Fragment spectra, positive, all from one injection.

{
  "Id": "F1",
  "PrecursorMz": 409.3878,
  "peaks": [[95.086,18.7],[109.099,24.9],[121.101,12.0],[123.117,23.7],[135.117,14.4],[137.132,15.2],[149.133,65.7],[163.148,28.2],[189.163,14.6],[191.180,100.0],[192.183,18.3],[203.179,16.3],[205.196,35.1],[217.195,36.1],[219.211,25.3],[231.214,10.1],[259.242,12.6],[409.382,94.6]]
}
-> By mass alone: 149.133 C11H17+. No confident formula. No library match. Observed at 835 s.

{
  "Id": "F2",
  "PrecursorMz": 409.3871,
  "peaks": [[81.069,8.8,"C6H9+"],[95.085,17.9,"C7H11+"],[107.085,12.1,"C8H11+"],[109.101,25.4,"C8H13+"],[121.102,10.1,"C9H13+"],[123.117,17.7,"C9H15+"],[135.115,15.4,"C10H15+"],[137.132,13.4,"C10H17+"],[149.133,45.2,"C11H17+"],[163.149,34.5,"C12H19+"],[189.163,10.0,"C14H21+"],[191.179,82.2,"C14H23+"],[192.185,14.8],[203.179,21.7,"C15H23+"],[205.195,31.1,"C15H25+"],[217.194,22.3,"C16H25+"],[219.212,34.3,"C16H27+"],[409.381,100.0,"C30H49+ precursor"]]
}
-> Best ion formula, uncertain: C30H49+. May be an in-source fragment. Confidence 0.88. Observed at 836 s.

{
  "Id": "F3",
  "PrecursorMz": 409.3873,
  "peaks": [[95.085,9.5,"C7H11+"],[107.086,15.5,"C8H11+"],[109.100,26.9,"C8H13+"],[121.101,9.2,"C9H13+"],[123.117,23.4,"C9H15+"],[135.116,22.3,"C10H15+"],[137.134,20.7,"C10H17+"],[149.133,39.5,"C11H17+"],[163.148,34.5,"C12H19+"],[189.165,9.3,"C14H21+"],[191.179,100.0,"C14H23+"],[192.183,11.7],[203.178,17.3,"C15H23+"],[205.195,28.7,"C15H25+"],[217.195,27.1,"C16H25+"],[218.198,6.9],[219.210,19.3,"C16H27+"],[259.240,7.2,"C19H31+"]]
}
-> Best ion formula, uncertain: C30H49+. May be an in-source fragment. Confidence 0.89. Observed at 837 s.

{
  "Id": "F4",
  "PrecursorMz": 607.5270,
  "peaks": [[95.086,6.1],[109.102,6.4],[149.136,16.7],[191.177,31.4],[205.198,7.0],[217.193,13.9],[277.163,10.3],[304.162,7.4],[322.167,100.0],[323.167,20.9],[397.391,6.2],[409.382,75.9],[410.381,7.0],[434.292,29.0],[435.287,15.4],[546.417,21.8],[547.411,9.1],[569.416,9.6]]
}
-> By mass alone: 109.102 C8H13+, 95.086 C7H11+. No confident formula. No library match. Observed at 841 s.

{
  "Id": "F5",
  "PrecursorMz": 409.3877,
  "peaks": [[95.086,14.5,"C7H11+"],[107.087,10.0,"C8H11+"],[109.102,29.1,"C8H13+"],[121.101,8.7,"C9H13+"],[123.116,23.5,"C9H15+"],[135.117,12.5,"C10H15+"],[137.132,12.0,"C10H17+"],[149.133,50.2,"C11H17+"],[161.131,7.9,"C12H17+"],[163.149,30.4,"C12H19+"],[177.163,10.0,"C13H21+"],[191.180,100.0,"C14H23+"],[192.184,13.7],[203.179,19.7,"C15H23+"],[205.195,29.8,"C15H25+"],[217.195,28.2,"C16H25+"],[219.210,34.4,"C16H27+"],[231.209,9.2,"C17H27+"]]
}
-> Best ion formula, uncertain: C30H49+. May be an in-source fragment. Confidence 0.88. Observed at 843 s.

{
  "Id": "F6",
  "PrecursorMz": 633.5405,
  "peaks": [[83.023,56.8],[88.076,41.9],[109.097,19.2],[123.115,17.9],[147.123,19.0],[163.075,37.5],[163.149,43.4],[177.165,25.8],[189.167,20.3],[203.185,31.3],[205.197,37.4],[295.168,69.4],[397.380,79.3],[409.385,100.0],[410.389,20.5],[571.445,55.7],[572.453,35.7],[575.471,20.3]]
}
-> By mass alone: 163.149 C12H19+, 147.123 C5H15N4O+, 88.076 C4H10NO+, 83.023 C3H3N2O+. No confident formula. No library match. Observed at 844 s.

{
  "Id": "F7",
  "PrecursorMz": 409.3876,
  "peaks": [[95.086,24.8,"C7H11+"],[109.101,24.2,"C8H13+"],[121.102,13.7,"C9H13+"],[123.117,20.5,"C9H15+"],[135.118,21.8,"C10H15+"],[137.132,15.2,"C10H17+"],[149.133,40.2,"C11H17+"],[163.148,31.6,"C12H19+"],[177.162,11.1,"C13H21+"],[189.164,11.3,"C14H21+"],[191.180,100.0,"C14H23+"],[192.183,17.7],[203.180,18.8,"C15H23+"],[205.195,42.2,"C15H25+"],[217.196,22.9,"C16H25+"],[219.210,25.4,"C16H27+"],[259.242,9.9,"C19H31+"],[409.383,86.1,"C30H49+ precursor"]]
}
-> Best ion formula, uncertain: C30H49+. May be an in-source fragment. Confidence 0.89. Observed at 845 s.

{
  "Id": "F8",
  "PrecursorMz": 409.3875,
  "peaks": [[95.085,17.1,"C7H11+"],[107.086,7.6,"C8H11+"],[109.101,28.2,"C8H13+"],[121.101,12.6,"C9H13+"],[123.118,23.9,"C9H15+"],[135.117,12.9,"C10H15+"],[137.133,11.6,"C10H17+"],[149.133,49.2,"C11H17+"],[163.148,24.6,"C12H19+"],[177.164,9.0,"C13H21+"],[191.180,90.7,"C14H23+"],[192.184,15.5],[203.178,19.2,"C15H23+"],[205.195,29.3,"C15H25+"],[206.199,8.7],[217.194,24.9,"C16H25+"],[219.211,24.3,"C16H27+"],[409.382,100.0,"C30H49+ precursor"]]
}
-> Best ion formula, uncertain: C30H49+. May be an in-source fragment. Confidence 0.86. Observed at 846 s.

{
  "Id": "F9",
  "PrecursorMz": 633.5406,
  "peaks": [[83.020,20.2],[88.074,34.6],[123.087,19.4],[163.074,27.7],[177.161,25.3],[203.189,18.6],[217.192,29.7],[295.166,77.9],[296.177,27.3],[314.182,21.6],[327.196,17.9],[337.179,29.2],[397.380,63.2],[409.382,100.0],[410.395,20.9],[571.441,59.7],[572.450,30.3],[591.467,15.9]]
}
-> By mass alone: 88.074 C4H10NO+. No confident formula. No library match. Observed at 847 s.

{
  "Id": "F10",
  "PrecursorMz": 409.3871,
  "peaks": [[95.085,20.7,"C7H11+"],[109.100,23.3,"C8H13+"],[121.101,10.9,"C9H13+"],[123.117,25.5,"C9H15+"],[135.118,20.5,"C10H15+"],[137.135,15.1],[149.133,60.7,"C11H17+"],[163.149,29.5,"C12H19+"],[175.147,7.2,"C13H19+"],[177.162,7.7,"C13H21+"],[189.164,9.6,"C14H21+"],[191.181,100.0,"C14H23+"],[192.185,15.6],[203.180,21.2,"C15H23+"],[205.196,23.5,"C15H25+"],[217.195,25.7,"C16H25+"],[219.210,23.7,"C16H27+"],[259.242,7.0,"C19H31+"]]
}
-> Best ion formula, uncertain: C30H49+. May be an in-source fragment. Confidence 0.89. Observed at 849 s.

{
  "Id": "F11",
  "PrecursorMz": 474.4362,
  "peaks": [[95.084,10.0,"C7H11+"],[123.116,11.4,"C9H15+"],[135.116,8.6,"C10H15+"],[149.134,12.9,"C11H17+"],[163.149,13.5,"C12H19+"],[177.165,8.5,"C13H21+"],[189.163,8.7,"C14H21+"],[193.194,11.1,"C14H25+"],[203.179,7.9,"C15H23+"],[205.197,9.3,"C15H25+"],[217.196,8.6,"C16H25+"],[219.210,15.6,"C16H27+"],[231.213,9.1],[297.259,8.8],[421.382,61.3,"C31H49+ (loss of 2 H2O + NH3)"],[422.386,22.4],[439.391,100.0,"C31H51O+ (loss of H2O + NH3)"],[440.395,33.3]]
}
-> Ion C31H56NO2+, likely [M+NH4]+ of C31H52O2; structure open. A better scan would help confirm this. Confidence 0.79. Observed at 849 s.

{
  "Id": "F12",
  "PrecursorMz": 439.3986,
  "peaks": [[95.084,43.0,"C7H11+"],[97.102,41.0,"C7H13+"],[107.085,33.5,"C8H11+"],[109.102,45.6,"C8H13+"],[123.116,69.2,"C9H15+"],[133.104,32.0],[135.117,30.7,"C10H15+"],[145.103,37.2,"C11H13+"],[147.116,35.1,"C11H15+"],[149.132,82.1,"C11H17+"],[161.135,78.0],[163.150,51.5],[189.161,30.4,"C14H21+"],[201.164,31.2,"C15H21+"],[203.181,40.5,"C15H23+"],[219.212,100.0,"C16H27+"],[231.210,31.7,"C17H27+"],[421.379,94.9,"C31H49+ (loss of H2O)"]]
}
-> Best ion formula, uncertain: C31H51O+. A better scan would help confirm this. Confidence 0.90. Observed at 849 s.

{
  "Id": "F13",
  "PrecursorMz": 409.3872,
  "peaks": [[81.071,8.2,"C6H9+"],[95.086,20.0,"C7H11+"],[107.085,8.3,"C8H11+"],[109.102,25.5,"C8H13+"],[121.101,13.2,"C9H13+"],[123.116,16.0,"C9H15+"],[135.116,15.6,"C10H15+"],[137.134,14.8,"C10H17+"],[149.134,40.3,"C11H17+"],[163.149,31.9,"C12H19+"],[189.163,12.6,"C14H21+"],[191.180,96.3,"C14H23+"],[192.185,11.3],[203.180,19.7,"C15H23+"],[205.195,36.8,"C15H25+"],[217.195,23.9,"C16H25+"],[219.211,28.9,"C16H27+"],[409.381,100.0,"C30H49+ precursor"]]
}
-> Best ion formula, uncertain: C30H49+. May be an in-source fragment. Confidence 0.70. Observed at 851 s.

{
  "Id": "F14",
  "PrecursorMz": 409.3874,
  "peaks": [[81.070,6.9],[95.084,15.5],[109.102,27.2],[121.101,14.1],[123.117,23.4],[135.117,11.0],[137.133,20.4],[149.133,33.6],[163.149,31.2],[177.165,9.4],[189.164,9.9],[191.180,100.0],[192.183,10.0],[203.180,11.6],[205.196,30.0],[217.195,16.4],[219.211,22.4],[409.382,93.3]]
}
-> By mass alone: 163.149 C12H19+, 149.133 C11H17+, 137.133 C10H17+, 123.117 C9H15+, 109.102 C8H13+, 81.070 C6H9+. Ranked ion formulas (unconfirmed): C30H49+ (93% of fragment height). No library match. Observed at 852 s.

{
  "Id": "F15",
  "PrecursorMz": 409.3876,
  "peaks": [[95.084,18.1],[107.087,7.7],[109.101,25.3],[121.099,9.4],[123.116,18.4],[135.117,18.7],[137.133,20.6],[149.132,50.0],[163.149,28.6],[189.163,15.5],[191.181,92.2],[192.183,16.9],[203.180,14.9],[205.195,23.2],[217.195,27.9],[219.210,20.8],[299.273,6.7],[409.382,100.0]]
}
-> By mass alone: 163.149 C12H19+, 137.133 C10H17+. Ranked ion formulas (unconfirmed): C30H49+ (89% of fragment height). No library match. Observed at 853 s.

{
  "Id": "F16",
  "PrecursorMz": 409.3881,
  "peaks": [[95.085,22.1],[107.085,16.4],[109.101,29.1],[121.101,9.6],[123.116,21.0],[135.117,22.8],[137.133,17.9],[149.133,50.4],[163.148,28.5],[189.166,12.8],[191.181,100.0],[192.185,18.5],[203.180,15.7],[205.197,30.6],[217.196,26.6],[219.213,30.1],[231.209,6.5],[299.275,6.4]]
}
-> By mass alone: 149.133 C11H17+, 137.133 C10H17+. No confident formula. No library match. Observed at 853 s.

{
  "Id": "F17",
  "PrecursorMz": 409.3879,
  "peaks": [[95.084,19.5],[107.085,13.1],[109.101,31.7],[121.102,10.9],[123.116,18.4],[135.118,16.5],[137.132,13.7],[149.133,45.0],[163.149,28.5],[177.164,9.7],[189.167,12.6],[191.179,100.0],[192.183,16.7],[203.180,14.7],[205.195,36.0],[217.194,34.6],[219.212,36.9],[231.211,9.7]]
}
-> By mass alone: 163.149 C12H19+, 149.133 C11H17+, 135.118 C10H15+, 121.102 C9H13+. No confident formula. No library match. Observed at 855 s.

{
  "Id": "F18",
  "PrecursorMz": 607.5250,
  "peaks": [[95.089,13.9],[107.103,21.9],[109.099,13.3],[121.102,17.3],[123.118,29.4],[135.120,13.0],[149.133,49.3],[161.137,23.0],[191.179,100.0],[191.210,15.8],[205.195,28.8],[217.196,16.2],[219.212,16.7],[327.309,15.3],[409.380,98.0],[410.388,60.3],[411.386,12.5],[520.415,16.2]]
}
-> By mass alone: 149.133 C11H17+, 123.118 C9H15+, 121.102 C9H13+. No confident formula. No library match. Observed at 856 s.

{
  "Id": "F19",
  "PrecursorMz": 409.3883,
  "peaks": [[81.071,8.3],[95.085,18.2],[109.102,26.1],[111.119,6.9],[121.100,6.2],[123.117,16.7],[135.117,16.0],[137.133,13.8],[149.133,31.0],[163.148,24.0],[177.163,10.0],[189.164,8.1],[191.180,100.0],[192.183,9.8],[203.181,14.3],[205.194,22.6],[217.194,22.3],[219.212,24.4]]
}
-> By mass alone: 163.148 C12H19+, 149.133 C11H17+, 123.117 C9H15+, 109.102 C8H13+, 81.071 C6H9+. No confident formula. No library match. Observed at 856 s.

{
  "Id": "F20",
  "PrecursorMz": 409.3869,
  "peaks": [[81.069,9.2,"C6H9+"],[95.084,23.5,"C7H11+"],[107.087,10.8],[109.102,34.1,"C8H13+"],[121.101,14.0,"C9H13+"],[123.117,17.3,"C9H15+"],[135.116,21.4,"C10H15+"],[137.133,20.8,"C10H17+"],[149.133,45.1,"C11H17+"],[161.134,10.8,"C12H17+"],[163.148,33.0,"C12H19+"],[189.163,13.7,"C14H21+"],[191.179,100.0,"C14H23+"],[192.183,12.1],[203.181,20.8,"C15H23+"],[205.195,37.7,"C15H25+"],[217.196,25.2,"C16H25+"],[219.212,18.8,"C16H27+"]]
}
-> Best ion formula, uncertain: C30H49+. The call may need more than this one scan. Confidence 0.53. Observed at 857 s.

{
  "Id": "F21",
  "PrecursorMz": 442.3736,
  "peaks": [[109.100,2.6],[137.132,5.0,"C10H17+"],[149.133,3.1],[165.092,100.0,"C10H13O2+"],[166.095,11.3],[179.108,4.1,"C11H15O2+"],[191.180,3.2],[205.123,14.3,"C13H17O2+"],[205.196,4.7,"C15H25+"],[233.154,3.8],[425.339,10.9,"C29H45O2+ (loss of NH3)"],[426.344,3.9]]
}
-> Tentatively alpha-Tocotrienol, CC(C)=CCCC(C)=CCCC(C)=CCCC1(C)CCc2c(C)c(O)c(C)c(C)c2O1 or a related isomer (C29H44O2, [M+NH4]+). Confidence 0.52. Observed at 857 s.
Possible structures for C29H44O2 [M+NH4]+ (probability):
- alpha-Tocotrienol, CC(C)=CCCC(C)=CCCC(C)=CCCC1(C)CCc2c(C)c(O)c(C)c(C)c2O1 (0.48)
- COc1cc2c(c(C)c1C)OC(C)(CCC=C(C)CCC=C(C)CCC=C(C)C)CC2 (0.03)
- not listed (0.49)

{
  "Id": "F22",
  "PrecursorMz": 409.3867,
  "peaks": [[95.085,17.1,"C7H11+"],[107.087,11.7,"C8H11+"],[109.101,38.0,"C8H13+"],[121.101,12.1,"C9H13+"],[123.116,18.6,"C9H15+"],[135.117,28.0,"C10H15+"],[137.132,16.4,"C10H17+"],[147.118,11.1,"C11H15+"],[149.134,50.0,"C11H17+"],[163.149,42.1,"C12H19+"],[189.163,12.9,"C14H21+"],[191.180,98.8,"C14H23+"],[192.182,16.9],[203.179,18.9,"C15H23+"],[205.195,39.1,"C15H25+"],[217.196,31.5,"C16H25+"],[219.210,26.4,"C16H27+"],[409.381,100.0,"C30H49+ precursor"]]
}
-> Best ion formula, uncertain: C30H49+. A better scan would help confirm this. Confidence 0.55. Observed at 858 s.

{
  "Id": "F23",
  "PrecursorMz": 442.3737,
  "peaks": [[81.069,2.2],[109.100,2.7],[137.132,4.5,"C10H17+"],[149.133,3.7],[165.092,100.0,"C10H13O2+"],[166.095,11.7],[179.107,3.2],[191.180,3.4],[205.123,14.9,"C13H17O2+"],[205.195,4.4,"C15H25+"],[233.154,3.8],[301.216,2.2],[425.339,11.1,"C29H45O2+ (loss of NH3)"],[426.345,4.6]]
}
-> Tentatively alpha-Tocotrienol, CC(C)=CCCC(C)=CCCC(C)=CCCC1(C)CCc2c(C)c(O)c(C)c(C)c2O1 or a related isomer (C29H44O2, [M+NH4]+). Likely class: Prenol lipids. Confidence 0.52. Observed at 858 s.
Possible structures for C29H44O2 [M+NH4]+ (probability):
- alpha-Tocotrienol, CC(C)=CCCC(C)=CCCC(C)=CCCC1(C)CCc2c(C)c(O)c(C)c(C)c2O1 (0.48)
- COc1cc2c(c(C)c1C)OC(C)(CCC=C(C)CCC=C(C)CCC=C(C)C)CC2 (0.03)
- not listed (0.49)

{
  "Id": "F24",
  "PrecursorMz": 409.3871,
  "peaks": [[81.068,10.2,"C6H9+"],[95.086,26.0,"C7H11+"],[109.101,32.9,"C8H13+"],[121.101,13.5,"C9H13+"],[123.117,19.1,"C9H15+"],[135.116,18.4,"C10H15+"],[137.133,20.5,"C10H17+"],[149.133,44.0,"C11H17+"],[150.135,10.8],[163.150,34.8,"C12H19+"],[177.165,7.8,"C13H21+"],[189.166,11.7],[191.180,100.0,"C14H23+"],[192.182,21.1],[203.178,20.2,"C15H23+"],[205.195,43.1,"C15H25+"],[217.196,32.0,"C16H25+"],[219.210,28.6,"C16H27+"]]
}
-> Best ion formula, uncertain: C30H49+. A better scan would help confirm this. Confidence 0.71. Observed at 859 s.

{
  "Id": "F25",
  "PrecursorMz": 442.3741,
  "peaks": [[81.070,2.6],[109.100,2.7],[137.132,4.7,"C10H17+"],[149.133,3.2],[163.148,2.3],[165.092,100.0,"C10H13O2+"],[166.095,11.8],[179.107,3.6],[191.180,3.3],[205.123,15.5,"C13H17O2+"],[205.196,4.1,"C15H25+"],[206.127,2.4],[233.153,4.0],[301.216,2.5],[425.340,11.5,"C29H45O2+ (loss of NH3)"],[426.344,4.1]]
}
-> Tentatively alpha-Tocotrienol, CC(C)=CCCC(C)=CCCC(C)=CCCC1(C)CCc2c(C)c(O)c(C)c(C)c2O1 or a related isomer (C29H44O2, [M+NH4]+). Likely class: Prenol lipids. Confidence 0.52. Observed at 860 s.
Possible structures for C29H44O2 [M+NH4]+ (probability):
- alpha-Tocotrienol, CC(C)=CCCC(C)=CCCC(C)=CCCC1(C)CCc2c(C)c(O)c(C)c(C)c2O1 (0.48)
- COc1cc2c(c(C)c1C)OC(C)(CCC=C(C)CCC=C(C)CCC=C(C)C)CC2 (0.03)
- not listed (0.49)

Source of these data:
Source given for the study: eudicotyledons
Mass spectrometer: Maxis II q-TOF
Preparation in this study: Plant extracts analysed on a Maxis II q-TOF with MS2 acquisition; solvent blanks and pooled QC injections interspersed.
Material: stem
Data set: Various plant parts
Accession: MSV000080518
